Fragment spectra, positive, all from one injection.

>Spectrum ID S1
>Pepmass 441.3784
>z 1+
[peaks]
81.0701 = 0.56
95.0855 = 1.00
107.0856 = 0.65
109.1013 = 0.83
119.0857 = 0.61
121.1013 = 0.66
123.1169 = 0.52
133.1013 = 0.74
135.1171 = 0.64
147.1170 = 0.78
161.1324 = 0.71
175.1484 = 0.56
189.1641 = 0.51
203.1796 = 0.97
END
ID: Tentative formulas, best first: C24H49N4O3+, score 0.70. The first would be C24H48N4O3 as [M+H]+. Assuming C24H49N4O3+: fragment formulas: 203.1796 C15H23+, 95.0855 C7H11+. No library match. RT 287 s.

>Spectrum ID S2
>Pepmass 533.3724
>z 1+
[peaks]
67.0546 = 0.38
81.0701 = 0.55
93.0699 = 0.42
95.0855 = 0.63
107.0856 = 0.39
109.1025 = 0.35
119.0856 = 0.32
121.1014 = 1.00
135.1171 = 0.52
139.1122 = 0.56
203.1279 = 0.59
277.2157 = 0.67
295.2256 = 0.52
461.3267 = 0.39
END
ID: By mass alone: 135.1171 C10H15+, 95.0855 C7H11+, 81.0701 C6H9+. Tentative formulas, best first: C28H53O9+, score 0.17. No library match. RT 282 s.

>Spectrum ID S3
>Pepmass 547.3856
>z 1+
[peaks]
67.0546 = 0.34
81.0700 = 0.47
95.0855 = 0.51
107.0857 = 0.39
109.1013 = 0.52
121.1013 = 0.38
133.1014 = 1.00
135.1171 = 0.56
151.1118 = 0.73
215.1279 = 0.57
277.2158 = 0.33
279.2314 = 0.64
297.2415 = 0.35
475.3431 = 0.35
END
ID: By mass alone: 135.1171 C10H15+, 133.1014 C10H13+, 109.1013 C8H13+. Tentative formulas, best first: C29H55O9+, score 0.36. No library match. RT 292 s.

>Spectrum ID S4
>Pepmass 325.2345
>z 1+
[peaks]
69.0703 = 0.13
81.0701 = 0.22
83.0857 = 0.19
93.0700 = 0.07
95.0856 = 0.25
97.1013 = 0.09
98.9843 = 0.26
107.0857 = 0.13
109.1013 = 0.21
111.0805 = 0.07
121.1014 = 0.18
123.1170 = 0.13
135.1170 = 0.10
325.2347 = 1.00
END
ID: By mass alone: 109.1013 C8H13+, 95.0856 C7H11+, 81.0701 C6H9+. No confident formula. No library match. RT 284 s.

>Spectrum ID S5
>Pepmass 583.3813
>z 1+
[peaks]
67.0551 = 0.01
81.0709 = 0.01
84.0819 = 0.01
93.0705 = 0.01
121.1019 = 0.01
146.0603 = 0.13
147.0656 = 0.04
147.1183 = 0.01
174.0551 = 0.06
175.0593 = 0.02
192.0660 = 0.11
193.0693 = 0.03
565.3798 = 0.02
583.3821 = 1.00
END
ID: By mass alone: 147.1183 C11H15+, 84.0819 C5H10N+, 81.0709 C6H9+. No confident formula. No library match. RT 290 s.

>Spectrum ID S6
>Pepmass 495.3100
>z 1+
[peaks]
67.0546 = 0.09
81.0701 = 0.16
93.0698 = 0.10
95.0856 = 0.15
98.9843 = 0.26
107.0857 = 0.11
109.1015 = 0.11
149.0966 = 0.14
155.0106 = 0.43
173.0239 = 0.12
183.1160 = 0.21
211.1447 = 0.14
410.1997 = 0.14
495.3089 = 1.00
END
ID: By mass alone: 109.1015 C8H13+, 95.0856 C7H11+, 81.0701 C6H9+. No confident formula. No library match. RT 282 s.

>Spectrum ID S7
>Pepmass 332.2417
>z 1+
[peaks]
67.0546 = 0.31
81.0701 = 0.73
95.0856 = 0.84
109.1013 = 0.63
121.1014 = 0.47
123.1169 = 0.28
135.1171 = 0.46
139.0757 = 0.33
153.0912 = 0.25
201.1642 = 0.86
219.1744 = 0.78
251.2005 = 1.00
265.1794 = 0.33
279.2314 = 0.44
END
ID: C17H34NO5+; most likely C17H30O5 as [M+NH4]+. No structure assigned. This scan alone may not settle the call. RT 290 s.

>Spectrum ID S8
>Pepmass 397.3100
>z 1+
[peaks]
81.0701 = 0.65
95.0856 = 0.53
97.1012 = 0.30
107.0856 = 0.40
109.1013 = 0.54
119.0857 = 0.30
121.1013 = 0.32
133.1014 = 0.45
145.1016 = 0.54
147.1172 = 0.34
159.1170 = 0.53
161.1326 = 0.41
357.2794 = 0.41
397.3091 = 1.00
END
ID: By mass alone: 145.1016 C11H13+, 109.1013 C8H13+, 81.0701 C6H9+. No confident formula. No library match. RT 274 s.

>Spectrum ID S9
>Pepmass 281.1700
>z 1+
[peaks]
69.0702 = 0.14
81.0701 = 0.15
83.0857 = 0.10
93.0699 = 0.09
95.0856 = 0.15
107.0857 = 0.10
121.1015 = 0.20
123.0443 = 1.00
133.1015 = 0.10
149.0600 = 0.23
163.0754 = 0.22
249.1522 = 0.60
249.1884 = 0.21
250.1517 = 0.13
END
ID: Best ion formula, uncertain: C14H26NaO4+. This spectrum alone may not be enough to confirm it. RT 281 s.

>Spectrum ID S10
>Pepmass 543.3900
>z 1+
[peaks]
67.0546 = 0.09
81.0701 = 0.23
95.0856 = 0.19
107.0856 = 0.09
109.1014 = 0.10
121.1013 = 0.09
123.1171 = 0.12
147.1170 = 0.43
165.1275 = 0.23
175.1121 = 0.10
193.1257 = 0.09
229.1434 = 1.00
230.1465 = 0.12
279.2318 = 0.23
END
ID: Peaks explained: 279.2318 C18H31O2+, 229.1434 C12H21O4+, 147.1170 C11H15+, 81.0701 C6H9+. C30H55O8+; most likely C30H54O8 as [M+H]+. No structure assigned. RT 291 s.

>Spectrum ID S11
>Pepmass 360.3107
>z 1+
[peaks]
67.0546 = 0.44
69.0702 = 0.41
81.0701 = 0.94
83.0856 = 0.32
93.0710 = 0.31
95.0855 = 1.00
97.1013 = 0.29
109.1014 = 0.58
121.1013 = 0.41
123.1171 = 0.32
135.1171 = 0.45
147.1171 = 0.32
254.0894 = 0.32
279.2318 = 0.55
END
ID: Fragment formulas: 109.1014 C8H13+, 95.0855 C7H11+, 81.0701 C6H9+. C20H42NO4+; most likely C20H38O4 as [M+NH4]+. No structure assigned. RT 284 s.

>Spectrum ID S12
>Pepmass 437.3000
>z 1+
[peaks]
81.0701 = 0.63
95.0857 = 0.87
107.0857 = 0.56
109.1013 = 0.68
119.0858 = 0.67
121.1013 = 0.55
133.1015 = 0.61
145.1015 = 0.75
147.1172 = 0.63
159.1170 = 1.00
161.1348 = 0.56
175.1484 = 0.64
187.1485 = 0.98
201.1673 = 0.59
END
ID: Best ion formula, uncertain: C27H42NaO3+. Another ion of the same compound would help confirm this. RT 276 s.

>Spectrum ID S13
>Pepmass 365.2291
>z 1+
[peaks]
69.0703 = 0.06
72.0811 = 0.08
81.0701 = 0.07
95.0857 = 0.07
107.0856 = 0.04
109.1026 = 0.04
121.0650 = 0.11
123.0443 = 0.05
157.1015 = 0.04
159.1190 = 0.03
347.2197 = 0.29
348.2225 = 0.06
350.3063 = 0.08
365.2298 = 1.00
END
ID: Mass differences fit H2O to 347.2197. Assigned ions: 347.2197 C19H32NaO4+, 121.0650 C8H9O+, 95.0857 C7H11+, 81.0701 C6H9+. C19H34NaO5+; most likely C19H34O5 as [M+Na]+. No structure assigned. RT 292 s.

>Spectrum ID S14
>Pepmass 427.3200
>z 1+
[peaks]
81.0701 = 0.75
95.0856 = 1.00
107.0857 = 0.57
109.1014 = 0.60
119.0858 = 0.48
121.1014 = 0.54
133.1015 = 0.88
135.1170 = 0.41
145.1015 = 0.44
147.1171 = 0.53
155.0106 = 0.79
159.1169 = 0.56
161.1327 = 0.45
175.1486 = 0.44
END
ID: By mass alone: 133.1015 C10H13+, 95.0856 C7H11+, 81.0701 C6H9+. No confident formula. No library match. RT 299 s.

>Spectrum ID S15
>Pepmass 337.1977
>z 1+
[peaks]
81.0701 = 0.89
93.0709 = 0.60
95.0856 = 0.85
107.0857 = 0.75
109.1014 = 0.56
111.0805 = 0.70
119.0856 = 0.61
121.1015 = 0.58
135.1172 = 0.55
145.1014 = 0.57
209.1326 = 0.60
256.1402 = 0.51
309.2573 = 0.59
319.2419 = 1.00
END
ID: By mass alone: 107.0857 C8H11+, 95.0856 C7H11+, 81.0701 C6H9+. No confident formula. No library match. RT 288 s.

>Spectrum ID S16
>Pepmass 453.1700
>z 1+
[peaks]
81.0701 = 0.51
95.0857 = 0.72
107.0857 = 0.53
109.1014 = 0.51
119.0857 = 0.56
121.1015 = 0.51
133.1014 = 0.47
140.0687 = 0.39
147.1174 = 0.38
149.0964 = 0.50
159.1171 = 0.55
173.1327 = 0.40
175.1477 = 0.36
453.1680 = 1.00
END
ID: By mass alone: 159.1171 C12H15+, 119.0857 C9H11+, 95.0857 C7H11+. Tentative formulas, best first: C17H29N2O12+, score 0.14. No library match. RT 296 s.

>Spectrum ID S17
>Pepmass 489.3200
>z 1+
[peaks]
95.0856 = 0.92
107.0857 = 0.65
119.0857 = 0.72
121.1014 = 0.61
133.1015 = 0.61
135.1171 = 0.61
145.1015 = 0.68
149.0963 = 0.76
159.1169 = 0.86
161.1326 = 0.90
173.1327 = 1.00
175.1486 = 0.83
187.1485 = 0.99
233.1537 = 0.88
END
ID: By mass alone: 173.1327 C13H17+, 161.1326 C12H17+, 95.0856 C7H11+. No confident formula. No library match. RT 278 s.

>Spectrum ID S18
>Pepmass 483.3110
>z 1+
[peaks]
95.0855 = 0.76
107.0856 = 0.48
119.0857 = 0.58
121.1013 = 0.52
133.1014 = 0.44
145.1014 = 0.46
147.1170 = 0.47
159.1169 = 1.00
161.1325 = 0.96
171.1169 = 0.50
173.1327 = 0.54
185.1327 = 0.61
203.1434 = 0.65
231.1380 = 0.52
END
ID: Best ion formula, uncertain: C28H44NaO5+. Another ion of the same compound would help confirm this. RT 288 s.

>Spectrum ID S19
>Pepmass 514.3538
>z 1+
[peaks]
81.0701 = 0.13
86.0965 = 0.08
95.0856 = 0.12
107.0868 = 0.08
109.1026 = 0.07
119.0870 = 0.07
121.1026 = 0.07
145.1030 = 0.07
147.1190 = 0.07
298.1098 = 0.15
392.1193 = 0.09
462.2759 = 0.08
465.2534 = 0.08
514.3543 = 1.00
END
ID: The ion is C31H48NO5+. Another ion of the same compound would help confirm this. RT 278 s.

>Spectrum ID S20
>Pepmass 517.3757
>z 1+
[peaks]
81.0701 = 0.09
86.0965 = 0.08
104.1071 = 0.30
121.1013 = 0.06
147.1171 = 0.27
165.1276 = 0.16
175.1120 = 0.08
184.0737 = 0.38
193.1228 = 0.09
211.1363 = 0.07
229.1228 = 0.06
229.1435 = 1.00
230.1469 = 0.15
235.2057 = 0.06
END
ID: By mass alone: 147.1171 C11H15+, 104.1071 C5H14NO+, 81.0701 C6H9+. Often a marker: 104.1071 (choline); isomers are possible. No confident formula. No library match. RT 298 s.

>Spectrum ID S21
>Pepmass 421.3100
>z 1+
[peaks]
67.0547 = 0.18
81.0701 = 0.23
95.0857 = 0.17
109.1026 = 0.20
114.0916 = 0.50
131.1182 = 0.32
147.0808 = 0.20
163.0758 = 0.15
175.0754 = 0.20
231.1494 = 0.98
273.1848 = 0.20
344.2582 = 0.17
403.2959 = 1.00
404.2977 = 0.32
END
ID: By mass alone: 95.0857 C7H11+, 81.0701 C6H9+, 67.0547 C5H7+. No confident formula. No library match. RT 279 s.

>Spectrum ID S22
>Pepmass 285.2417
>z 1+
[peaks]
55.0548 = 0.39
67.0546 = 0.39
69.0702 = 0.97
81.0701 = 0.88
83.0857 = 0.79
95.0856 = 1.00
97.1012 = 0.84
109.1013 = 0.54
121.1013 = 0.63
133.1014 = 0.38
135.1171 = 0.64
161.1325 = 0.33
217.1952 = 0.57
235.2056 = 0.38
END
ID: Peaks explained: 95.0856 C7H11+, 69.0702 C5H9+. The ion is C17H33O3+. Likely class: Fatty Acyls. RT 283 s.

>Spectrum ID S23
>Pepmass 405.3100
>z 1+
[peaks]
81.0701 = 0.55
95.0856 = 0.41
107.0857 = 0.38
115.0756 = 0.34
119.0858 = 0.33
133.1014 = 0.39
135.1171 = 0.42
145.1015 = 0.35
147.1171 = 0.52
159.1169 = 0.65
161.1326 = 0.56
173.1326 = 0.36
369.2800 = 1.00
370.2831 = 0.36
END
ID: By mass alone: 161.1326 C12H17+, 159.1169 C12H15+, 81.0701 C6H9+. No confident formula. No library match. RT 279 s.

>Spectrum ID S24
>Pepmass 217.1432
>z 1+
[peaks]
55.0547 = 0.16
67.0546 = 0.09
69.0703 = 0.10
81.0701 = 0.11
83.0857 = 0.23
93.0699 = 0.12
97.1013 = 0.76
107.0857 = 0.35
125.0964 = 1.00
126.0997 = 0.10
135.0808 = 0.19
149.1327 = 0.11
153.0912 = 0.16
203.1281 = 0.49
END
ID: Assigned ions: 203.1281 C10H19O4+, 135.0808 C9H11O+, 125.0964 C8H13O+, 107.0857 C8H11+, 97.1013 C7H13+, 83.0857 C6H11+. [M+H]+ of C11H20O4; best candidate, uncertain: Dimethyl azelate, COC(=O)CCCCCCCC(=O)OC. Likely class: Fatty Acyls. RT 278 s.
Chance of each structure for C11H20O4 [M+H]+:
- 70% Dimethyl azelate, COC(=O)CCCCCCCC(=O)OC
- 4% 10-Methoxy-10-oxodecanoic acid, COC(=O)CCCCCCCCC(=O)O
- 26% something else

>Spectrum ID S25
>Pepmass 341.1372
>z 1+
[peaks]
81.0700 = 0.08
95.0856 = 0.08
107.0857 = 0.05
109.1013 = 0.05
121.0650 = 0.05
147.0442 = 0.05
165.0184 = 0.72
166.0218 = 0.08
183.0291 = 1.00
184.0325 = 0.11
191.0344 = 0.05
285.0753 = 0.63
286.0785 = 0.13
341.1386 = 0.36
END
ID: Mass differences fit C4H8 to 285.0753. [M+H]+ of C20H20O5; probably 6-Prenylnaringenin, CC(C)=CCc1c(O)cc2c(c1O)C(=O)CC(c1ccc(O)cc1)O2 or a near isomer. Likely class: Flavonoids. RT 286 s.
Chance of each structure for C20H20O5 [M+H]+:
- 30% 8-Prenylnaringenin, CC(C)=CCc1c(O)cc(O)c2c1OC(c1ccc(O)cc1)CC2=O
- 21% 6-Prenylnaringenin, CC(C)=CCc1c(O)cc2c(c1O)C(=O)CC(c1ccc(O)cc1)O2
- 49% something else

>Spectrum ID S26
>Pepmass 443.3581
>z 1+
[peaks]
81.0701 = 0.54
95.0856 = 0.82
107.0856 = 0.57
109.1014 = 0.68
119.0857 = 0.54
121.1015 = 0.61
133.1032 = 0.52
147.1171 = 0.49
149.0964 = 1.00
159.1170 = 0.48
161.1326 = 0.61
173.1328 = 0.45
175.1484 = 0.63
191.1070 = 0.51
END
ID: Tentative formulas, best first: C23H47N4O4+, score 0.79. The first would be C23H46N4O4 as [M+H]+. Assuming C23H47N4O4+: assigned ions: 149.0964 C10H13O+, 95.0856 C7H11+. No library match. RT 298 s.

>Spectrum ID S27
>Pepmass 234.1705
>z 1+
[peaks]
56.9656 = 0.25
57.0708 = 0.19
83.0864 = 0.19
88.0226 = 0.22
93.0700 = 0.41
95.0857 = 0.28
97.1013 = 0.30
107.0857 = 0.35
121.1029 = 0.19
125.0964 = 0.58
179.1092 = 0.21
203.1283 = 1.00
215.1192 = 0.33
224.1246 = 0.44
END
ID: Mass differences fit CH5N to 203.1283. Fragment formulas: 203.1283 C10H19O4+, 125.0964 C8H13O+, 107.0857 C8H11+, 93.0700 C7H9+. Best ion formula, uncertain: C11H24NO4+. RT 278 s.

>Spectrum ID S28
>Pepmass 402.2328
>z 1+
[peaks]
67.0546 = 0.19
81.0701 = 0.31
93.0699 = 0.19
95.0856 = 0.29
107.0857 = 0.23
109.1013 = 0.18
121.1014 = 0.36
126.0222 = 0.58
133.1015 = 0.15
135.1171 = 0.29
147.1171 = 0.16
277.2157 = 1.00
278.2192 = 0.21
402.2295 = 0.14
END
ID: Fragment formulas: 277.2157 C18H29O2+, 135.1171 C10H15+, 126.0222 C2H8NO3S+, 81.0701 C6H9+. Tentatively the lipid FA 18:3;O amide of taurine (C20H35NO5S, [M+H]+). RT 288 s.

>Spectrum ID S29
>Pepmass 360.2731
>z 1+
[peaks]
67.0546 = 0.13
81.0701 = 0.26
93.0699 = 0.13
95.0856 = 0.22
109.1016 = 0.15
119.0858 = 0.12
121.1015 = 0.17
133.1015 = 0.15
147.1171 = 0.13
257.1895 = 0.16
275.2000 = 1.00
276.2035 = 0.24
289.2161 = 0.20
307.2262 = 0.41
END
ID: Peaks explained: 307.2262 C19H31O3+, 275.2000 C18H27O2+, 95.0856 C7H11+, 81.0701 C6H9+. Tentatively the lipid FA 18:2;O3 methyl ester (C19H34O5, [M+NH4]+). RT 292 s.

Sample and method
Source: Mus musculus
Mass spectrometer: Q Exactive
Genotype: Ldlr knockout
Treatment: intermittent hypoxia and hypercapnia
Medium: high-fat diet
Time: age 10 weeks
Health: obstructive sleep apnea model
Method: RPLC positive mode Q Exactive
Material: feces
Data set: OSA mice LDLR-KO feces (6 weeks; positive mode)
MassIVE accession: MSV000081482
